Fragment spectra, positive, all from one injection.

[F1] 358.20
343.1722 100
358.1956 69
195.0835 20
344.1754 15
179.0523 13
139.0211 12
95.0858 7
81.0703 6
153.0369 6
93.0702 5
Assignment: By mass alone: 95.0858 C7H11+, 93.0702 C7H9+, 81.0703 C6H9+. Elutes at 6.4 min.

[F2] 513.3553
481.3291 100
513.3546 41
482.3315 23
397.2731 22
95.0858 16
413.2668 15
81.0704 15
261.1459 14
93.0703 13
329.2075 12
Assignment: By mass alone: 95.0858 C7H11+, 93.0703 C7H9+, 81.0704 C6H9+. Elutes at 6.3 min.

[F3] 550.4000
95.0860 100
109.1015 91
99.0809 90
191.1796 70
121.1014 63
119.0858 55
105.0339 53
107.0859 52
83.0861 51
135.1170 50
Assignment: By mass alone: 119.0858 C9H11+, 109.1015 C8H13+, 107.0859 C8H11+, 99.0809 C6H11O+, 95.0860 C7H11+, 83.0861 C6H11+. Elutes at 8.1 min.

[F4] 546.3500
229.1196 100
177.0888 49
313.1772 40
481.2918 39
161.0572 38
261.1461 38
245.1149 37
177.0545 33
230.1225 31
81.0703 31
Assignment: By mass alone: 81.0703 C6H9+. Elutes at 6.0 min.

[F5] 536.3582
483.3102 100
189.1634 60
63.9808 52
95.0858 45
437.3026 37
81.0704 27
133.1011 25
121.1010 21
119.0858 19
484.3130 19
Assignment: By mass alone: 119.0858 C9H11+, 95.0858 C7H11+, 81.0704 C6H9+. Elutes at 6.5 min.

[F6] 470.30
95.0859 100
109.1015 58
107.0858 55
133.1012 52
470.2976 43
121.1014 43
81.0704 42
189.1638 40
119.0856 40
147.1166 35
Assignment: By mass alone: 119.0856 C9H11+, 109.1015 C8H13+, 107.0858 C8H11+, 95.0859 C7H11+, 81.0704 C6H9+. Elutes at 6.0 min.

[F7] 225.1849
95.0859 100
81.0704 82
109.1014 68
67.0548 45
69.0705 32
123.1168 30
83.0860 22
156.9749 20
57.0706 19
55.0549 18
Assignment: By mass alone: 123.1168 C9H15+, 109.1014 C8H13+, 95.0859 C7H11+, 83.0860 C6H11+, 81.0704 C6H9+, 69.0705 C5H9+, 67.0548 C5H7+. Elutes at 6.3 min.

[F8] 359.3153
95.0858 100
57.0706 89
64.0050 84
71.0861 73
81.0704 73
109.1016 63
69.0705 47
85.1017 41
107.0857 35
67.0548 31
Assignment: By mass alone: 109.1016 C8H13+, 107.0857 C8H11+, 95.0858 C7H11+, 85.1017 C6H13+, 81.0704 C6H9+, 71.0861 C5H11+, 69.0705 C5H9+, 67.0548 C5H7+. Elutes at 6.8 min.

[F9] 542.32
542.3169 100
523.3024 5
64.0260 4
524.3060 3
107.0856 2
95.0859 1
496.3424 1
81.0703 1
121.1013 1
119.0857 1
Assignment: By mass alone: 119.0857 C9H11+, 107.0856 C8H11+, 95.0859 C7H11+, 81.0703 C6H9+. Elutes at 6.5 min.

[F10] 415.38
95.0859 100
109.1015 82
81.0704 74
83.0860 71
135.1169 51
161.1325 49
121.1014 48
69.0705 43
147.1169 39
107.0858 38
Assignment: By mass alone: 161.1325 C12H17+, 109.1015 C8H13+, 107.0858 C8H11+, 95.0859 C7H11+, 83.0860 C6H11+, 81.0704 C6H9+, 69.0705 C5H9+. Elutes at 7.7 min.

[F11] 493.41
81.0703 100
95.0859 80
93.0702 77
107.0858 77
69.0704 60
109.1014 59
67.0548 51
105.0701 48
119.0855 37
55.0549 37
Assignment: Best ion formula, uncertain: C30H54NO4+. The selected precursor is its M+1 isotope peak. (p = 0.63). Elutes at 8.0 min.

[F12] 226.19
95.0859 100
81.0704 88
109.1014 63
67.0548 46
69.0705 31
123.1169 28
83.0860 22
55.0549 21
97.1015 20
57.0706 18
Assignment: By mass alone: 123.1169 C9H15+, 109.1014 C8H13+, 97.1015 C7H13+, 95.0859 C7H11+, 83.0860 C6H11+, 81.0704 C6H9+, 69.0705 C5H9+. Elutes at 6.2 min.

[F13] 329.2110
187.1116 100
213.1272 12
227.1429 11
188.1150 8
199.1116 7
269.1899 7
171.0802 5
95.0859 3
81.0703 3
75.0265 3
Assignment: No confident match or formula. Elutes at 6.4 min.

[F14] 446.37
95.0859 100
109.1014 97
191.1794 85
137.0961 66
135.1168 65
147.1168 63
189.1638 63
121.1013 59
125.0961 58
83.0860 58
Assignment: Ion formula C29H49O3+; adduct and structure open. The selected precursor is its M+1 isotope peak. (p = 0.97). Elutes at 6.7 min.

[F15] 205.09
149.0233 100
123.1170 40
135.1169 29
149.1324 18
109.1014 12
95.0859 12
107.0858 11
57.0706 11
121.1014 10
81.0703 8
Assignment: By mass alone: 123.1170 C9H15+, 109.1014 C8H13+, 95.0859 C7H11+, 81.0703 C6H9+. Elutes at 6.1 min.

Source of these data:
Organism: Euphorbiaceae
Mass spectrometer: Q-Exactive Plus
Preparation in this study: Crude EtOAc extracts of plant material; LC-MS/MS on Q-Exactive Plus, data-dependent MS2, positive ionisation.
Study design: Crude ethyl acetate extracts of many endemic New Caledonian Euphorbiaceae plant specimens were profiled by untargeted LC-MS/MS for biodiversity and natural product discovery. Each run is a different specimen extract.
Method: Q-Exactive Plus, ddMS2, positive mode
Material: plant crude extract
Setting: New Caledonia
Extract: ethyl acetate
Data set: New Caledonian Euphorbiaceae part2
